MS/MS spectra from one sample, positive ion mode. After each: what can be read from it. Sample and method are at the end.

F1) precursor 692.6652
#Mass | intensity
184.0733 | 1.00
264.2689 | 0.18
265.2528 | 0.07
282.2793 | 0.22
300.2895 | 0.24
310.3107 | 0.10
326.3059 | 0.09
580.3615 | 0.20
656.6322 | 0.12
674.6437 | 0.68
Likely inorganic or metal-containing ion. This scan alone may not settle the call. (p = 0.78). RT = 3804 s

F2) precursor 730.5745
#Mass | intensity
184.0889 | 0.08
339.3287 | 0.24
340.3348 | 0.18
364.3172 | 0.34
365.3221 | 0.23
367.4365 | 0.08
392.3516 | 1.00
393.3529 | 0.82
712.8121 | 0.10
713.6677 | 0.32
The ion is C41H81NO7P+. Class: Glycerophospholipids. This scan alone may not settle the call. (p = 0.95). RT = 3805 s.
Peak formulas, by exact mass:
- 365.3221 C27H41+
- 392.3516 C25H46NO2+
- 393.3529 C29H45+

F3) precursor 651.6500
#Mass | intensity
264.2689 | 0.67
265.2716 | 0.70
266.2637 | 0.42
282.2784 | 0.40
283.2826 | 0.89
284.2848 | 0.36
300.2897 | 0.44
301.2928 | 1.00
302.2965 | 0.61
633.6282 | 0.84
No formula scored well. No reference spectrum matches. RT = 3807 s

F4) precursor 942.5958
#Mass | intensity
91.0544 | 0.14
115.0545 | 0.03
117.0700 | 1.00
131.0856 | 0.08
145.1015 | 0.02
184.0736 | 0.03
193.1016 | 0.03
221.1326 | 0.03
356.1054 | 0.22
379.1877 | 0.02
Fragments with one fitting formula: 131.0856 C10H11+, 117.0700 C9H9+, 91.0544 C7H7+. No formula scored well. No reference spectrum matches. RT = 3818 s

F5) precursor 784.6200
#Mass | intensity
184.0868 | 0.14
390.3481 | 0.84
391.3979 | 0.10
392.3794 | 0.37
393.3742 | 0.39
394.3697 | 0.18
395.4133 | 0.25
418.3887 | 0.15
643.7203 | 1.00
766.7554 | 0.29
The ion is C45H87NO7P+. Class: Glycerophospholipids. This scan alone may not settle the call. (p = 0.97). RT = 3821 s.
Peak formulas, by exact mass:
- 393.3742 C26H49O2+
- 394.3697 C25H48NO2+
- 418.3887 C24H52NO4+

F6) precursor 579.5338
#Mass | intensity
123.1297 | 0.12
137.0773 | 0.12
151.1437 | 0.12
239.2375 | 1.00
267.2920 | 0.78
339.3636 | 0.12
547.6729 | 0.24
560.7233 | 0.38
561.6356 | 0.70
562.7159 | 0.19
The ion is C37H71O4+. This scan alone may not settle the call. RT = 3829 s

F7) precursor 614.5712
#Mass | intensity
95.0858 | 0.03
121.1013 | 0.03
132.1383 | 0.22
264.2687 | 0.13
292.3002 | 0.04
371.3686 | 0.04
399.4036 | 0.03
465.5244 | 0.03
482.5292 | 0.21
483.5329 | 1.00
Losses from the precursor: C5H8O4 to 482.5292. Fragments with one fitting formula: 132.1383 C7H18NO+. No formula scored well. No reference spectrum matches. RT = 3830 s

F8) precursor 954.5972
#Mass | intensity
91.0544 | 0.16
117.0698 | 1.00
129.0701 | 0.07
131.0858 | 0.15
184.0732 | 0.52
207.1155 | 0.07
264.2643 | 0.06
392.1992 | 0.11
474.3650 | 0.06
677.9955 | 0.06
Fragments with one fitting formula: 131.0858 C10H11+, 129.0701 C10H9+, 117.0698 C9H9+, 91.0544 C7H7+. Commonly read as 91.0544 (benzyl or tropylium), though other structures fit. No formula scored well. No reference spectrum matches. RT = 3836 s

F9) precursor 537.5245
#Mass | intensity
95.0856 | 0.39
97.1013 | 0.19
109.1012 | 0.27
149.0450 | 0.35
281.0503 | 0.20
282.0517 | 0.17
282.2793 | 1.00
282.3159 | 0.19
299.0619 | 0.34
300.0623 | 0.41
Fragments with one fitting formula: 109.1012 C8H13+, 97.1013 C7H13+, 95.0856 C7H11+. No formula scored well. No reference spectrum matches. RT = 3837 s

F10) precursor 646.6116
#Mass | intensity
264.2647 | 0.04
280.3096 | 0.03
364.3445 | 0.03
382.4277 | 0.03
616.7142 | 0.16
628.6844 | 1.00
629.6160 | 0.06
The ion is C42H80NO3+. This scan alone may not settle the call. Some main peaks are unassigned, so the spectrum may be mixed. RT = 3838 s

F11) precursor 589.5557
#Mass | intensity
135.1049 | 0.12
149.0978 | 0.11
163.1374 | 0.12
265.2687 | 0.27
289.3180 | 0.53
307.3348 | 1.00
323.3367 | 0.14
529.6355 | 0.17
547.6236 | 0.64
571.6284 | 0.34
Ion formula probably C39H73O3+. RT = 3869 s

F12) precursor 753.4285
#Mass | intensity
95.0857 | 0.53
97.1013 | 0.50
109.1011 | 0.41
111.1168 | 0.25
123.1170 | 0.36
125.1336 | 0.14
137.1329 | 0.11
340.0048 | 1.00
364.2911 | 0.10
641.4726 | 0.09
Fragments with one fitting formula: 137.1329 C10H17+, 123.1170 C9H15+, 111.1168 C8H15+, 109.1011 C8H13+, 97.1013 C7H13+, 95.0857 C7H11+. No formula scored well. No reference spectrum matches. RT = 3870 s

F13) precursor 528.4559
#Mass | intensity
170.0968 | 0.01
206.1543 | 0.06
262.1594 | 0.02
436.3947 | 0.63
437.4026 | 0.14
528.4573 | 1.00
Ranked ion formulas (unconfirmed): C38H58N+, score 0.65. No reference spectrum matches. RT = 3875 s

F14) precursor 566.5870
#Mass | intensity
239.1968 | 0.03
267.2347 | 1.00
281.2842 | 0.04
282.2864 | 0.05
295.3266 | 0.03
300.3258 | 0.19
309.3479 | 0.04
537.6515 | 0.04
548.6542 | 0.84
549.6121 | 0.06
The ion is C37H76NO2+. This scan alone may not settle the call. Some main peaks are unassigned, so the spectrum may be mixed. RT = 3886 s

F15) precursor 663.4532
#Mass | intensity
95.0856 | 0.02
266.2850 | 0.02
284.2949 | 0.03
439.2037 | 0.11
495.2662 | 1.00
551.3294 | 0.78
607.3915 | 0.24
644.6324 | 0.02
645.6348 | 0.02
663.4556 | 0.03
Likely Tris(2,4-di-tert-butylphenyl)phosphate, CC(C)(C)c1ccc(OP(=O)(Oc2ccc(C(C)(C)C)cc2C(C)(C)C)Oc2ccc(C(C)(C)C)cc2C(C)(C)C)c(C(C)(C)C)c1 (C42H63O4P, [M+H]+). Class: Organic phosphoric acids and derivatives. (p = 0.80). RT = 3892 s.
Structure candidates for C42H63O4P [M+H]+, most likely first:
- Tris(2,4-di-tert-butylphenyl)phosphate, CC(C)(C)c1ccc(OP(=O)(Oc2ccc(C(C)(C)C)cc2C(C)(C)C)Oc2ccc(C(C)(C)C)cc2C(C)(C)C)c(C(C)(C)C)c1, p=80%
- tris(3,5-ditert-butylphenyl) phosphate, CC(C)(C)c1cc(OP(=O)(Oc2cc(C(C)(C)C)cc(C(C)(C)C)c2)Oc2cc(C(C)(C)C)cc(C(C)(C)C)c2)cc(C(C)(C)C)c1, p=4%
- none of these, p=16%
Peak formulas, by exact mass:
- 439.2037 C26H32O4P+
- 495.2662 C30H40O4P+
- 551.3294 C34H48O4P+
- 607.3915 C38H56O4P+
- 663.4556 precursor

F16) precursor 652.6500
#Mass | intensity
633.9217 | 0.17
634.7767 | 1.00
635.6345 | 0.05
Likely inorganic or metal-containing ion. (p = 0.65). RT = 3893 s

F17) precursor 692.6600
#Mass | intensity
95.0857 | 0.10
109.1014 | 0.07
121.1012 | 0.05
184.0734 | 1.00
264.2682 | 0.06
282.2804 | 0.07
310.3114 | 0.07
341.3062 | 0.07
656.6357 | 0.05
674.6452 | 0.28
Fragments with one fitting formula: 121.1012 C9H13+, 109.1014 C8H13+, 95.0857 C7H11+. No formula scored well. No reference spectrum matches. RT = 3894 s

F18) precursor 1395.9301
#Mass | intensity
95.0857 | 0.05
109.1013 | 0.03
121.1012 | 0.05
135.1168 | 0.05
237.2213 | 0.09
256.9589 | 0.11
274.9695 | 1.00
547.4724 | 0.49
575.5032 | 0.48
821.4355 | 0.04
C75H138NaO17P2+; most likely C75H138O17P2 as [M+Na]+. No structure assigned. (p = 0.82). RT = 3898 s.
Peak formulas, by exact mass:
- 95.0857 C7H11+
- 121.1012 C9H13+
- 135.1168 C10H15+
- 237.2213 C16H29O+
- 256.9589 C3H8NaO8P2+
- 274.9695 C3H10NaO9P2+

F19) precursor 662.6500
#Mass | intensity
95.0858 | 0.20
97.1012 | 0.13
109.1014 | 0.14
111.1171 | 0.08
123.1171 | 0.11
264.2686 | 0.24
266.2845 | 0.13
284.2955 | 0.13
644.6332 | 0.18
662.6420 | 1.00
Likely the lipid Cer 43:2;O2 (C43H83NO3, [M+H]+). (p = 0.75). RT = 3898 s.
Peak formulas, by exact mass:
- 95.0858 C7H11+
- 97.1012 C7H13+
- 109.1014 C8H13+
- 111.1171 C8H15+
- 123.1171 C9H15+
- 264.2686 C18H34N+
- 266.2845 C18H36N+
- 284.2955 C18H38NO+
- 644.6332 C43H82NO2+
- 662.6420 precursor

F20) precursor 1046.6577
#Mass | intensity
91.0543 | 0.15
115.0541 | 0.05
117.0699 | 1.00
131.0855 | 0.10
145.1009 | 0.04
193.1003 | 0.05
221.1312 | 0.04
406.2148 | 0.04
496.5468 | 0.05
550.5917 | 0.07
Fragments with one fitting formula: 131.0855 C10H11+, 117.0699 C9H9+, 115.0541 C9H7+, 91.0543 C7H7+. Commonly read as 91.0543 (benzyl or tropylium), though other structures fit. No formula scored well. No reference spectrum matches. RT = 3901 s

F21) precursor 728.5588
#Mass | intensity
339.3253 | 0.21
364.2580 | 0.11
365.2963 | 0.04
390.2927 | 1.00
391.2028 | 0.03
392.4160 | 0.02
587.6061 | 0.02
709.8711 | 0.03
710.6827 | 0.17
C41H79NO7P+; most likely C41H78NO7P as [M+H]+. No structure assigned. Class: Glycerophospholipids. This scan alone may not settle the call. (p = 0.93). RT = 3904 s.
Peak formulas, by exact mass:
- 339.3253 C22H43O2+

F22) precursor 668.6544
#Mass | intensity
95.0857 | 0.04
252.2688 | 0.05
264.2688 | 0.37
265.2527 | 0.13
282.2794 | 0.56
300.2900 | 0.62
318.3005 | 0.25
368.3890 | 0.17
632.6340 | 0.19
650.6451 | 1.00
Likely the lipid Cer 42:0;O3 (C42H85NO4, [M+H]+). (p = 0.72). RT = 3904 s.
Peak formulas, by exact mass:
- 252.2688 C17H34N+
- 264.2688 C18H34N+
- 265.2527 C18H33O+
- 282.2794 C18H36NO+
- 300.2900 C18H38NO2+
- 318.3005 C18H40NO3+
- 368.3890 C24H50NO+
- 632.6340 C42H82NO2+
- 650.6451 C42H84NO3+

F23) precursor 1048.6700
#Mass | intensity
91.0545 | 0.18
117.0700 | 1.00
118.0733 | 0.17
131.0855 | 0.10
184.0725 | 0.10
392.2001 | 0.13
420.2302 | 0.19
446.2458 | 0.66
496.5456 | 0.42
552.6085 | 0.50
Fragments with one fitting formula: 131.0855 C10H11+, 117.0700 C9H9+, 91.0545 C7H7+. Commonly read as 91.0545 (benzyl or tropylium), though other structures fit. No formula scored well. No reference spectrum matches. RT = 3919 s

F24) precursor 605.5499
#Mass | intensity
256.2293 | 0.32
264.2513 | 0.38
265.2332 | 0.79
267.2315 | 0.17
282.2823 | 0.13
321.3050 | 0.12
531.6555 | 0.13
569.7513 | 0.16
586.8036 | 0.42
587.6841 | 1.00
The ion is C39H73O4+. This scan alone may not settle the call. RT = 3926 s

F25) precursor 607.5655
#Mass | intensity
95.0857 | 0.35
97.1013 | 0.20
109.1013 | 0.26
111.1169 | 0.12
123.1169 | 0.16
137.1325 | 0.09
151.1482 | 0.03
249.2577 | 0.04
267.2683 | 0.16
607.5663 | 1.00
The ion is C39H75O4+. Class: Glycerolipids. (p = 1.00). RT = 3928 s.
Peak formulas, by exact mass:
- 95.0857 C7H11+
- 97.1013 C7H13+
- 109.1013 C8H13+
- 111.1169 C8H15+
- 123.1169 C9H15+
- 137.1325 C10H17+
- 151.1482 C11H19+
- 249.2577 C18H33+
- 267.2683 C18H35O+
- 607.5663 precursor

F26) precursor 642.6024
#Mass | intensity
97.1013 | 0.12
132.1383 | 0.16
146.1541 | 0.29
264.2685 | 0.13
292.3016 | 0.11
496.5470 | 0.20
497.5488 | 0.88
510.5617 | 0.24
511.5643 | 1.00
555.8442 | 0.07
Ion formula probably C39H80NO5+. RT = 3929 s

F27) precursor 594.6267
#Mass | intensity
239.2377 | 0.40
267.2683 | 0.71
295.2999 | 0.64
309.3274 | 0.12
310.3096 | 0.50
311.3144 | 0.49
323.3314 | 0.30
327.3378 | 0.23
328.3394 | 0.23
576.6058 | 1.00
No formula scored well. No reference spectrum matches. RT = 3931 s

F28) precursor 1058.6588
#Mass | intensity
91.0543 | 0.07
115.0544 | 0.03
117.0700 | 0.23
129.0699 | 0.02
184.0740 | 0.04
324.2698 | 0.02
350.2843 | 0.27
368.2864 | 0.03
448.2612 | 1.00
Fragments with one fitting formula: 117.0700 C9H9+, 91.0543 C7H7+. No formula scored well. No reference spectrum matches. RT = 3933 s

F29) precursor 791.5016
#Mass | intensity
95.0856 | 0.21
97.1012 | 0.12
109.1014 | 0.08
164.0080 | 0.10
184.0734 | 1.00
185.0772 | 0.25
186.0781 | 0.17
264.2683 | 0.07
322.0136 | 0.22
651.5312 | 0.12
Fragments with one fitting formula: 109.1014 C8H13+, 97.1012 C7H13+, 95.0856 C7H11+. No formula scored well. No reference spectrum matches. RT = 3938 s

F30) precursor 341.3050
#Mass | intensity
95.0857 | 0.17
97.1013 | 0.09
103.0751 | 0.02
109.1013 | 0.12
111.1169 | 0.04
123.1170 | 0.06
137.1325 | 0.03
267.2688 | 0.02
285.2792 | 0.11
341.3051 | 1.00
Likely the lipid MG 18:0 (C21H42O4, [M+H-H2O]+). (p = 0.83). RT = 3939 s.
Peak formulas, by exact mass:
- 95.0857 C7H11+
- 97.1013 C7H13+
- 103.0751 C5H11O2+
- 109.1013 C8H13+
- 111.1169 C8H15+
- 123.1170 C9H15+
- 137.1325 C10H17+
- 267.2688 C18H35O+
- 285.2792 C18H37O2+
- 341.3051 precursor

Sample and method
Sample origin: Homo sapiens
Instrument: LTQ Orbitrap Velos
Sample: material: primary human airway epithelial cells; time: 36 h; extract: MPLEx chloroform/methanol, lipid phase; method: lipidomics, positive mode, LC-MS/MS, LTQ Orbitrap Velos; treatment: icMERS-CoV infection
Data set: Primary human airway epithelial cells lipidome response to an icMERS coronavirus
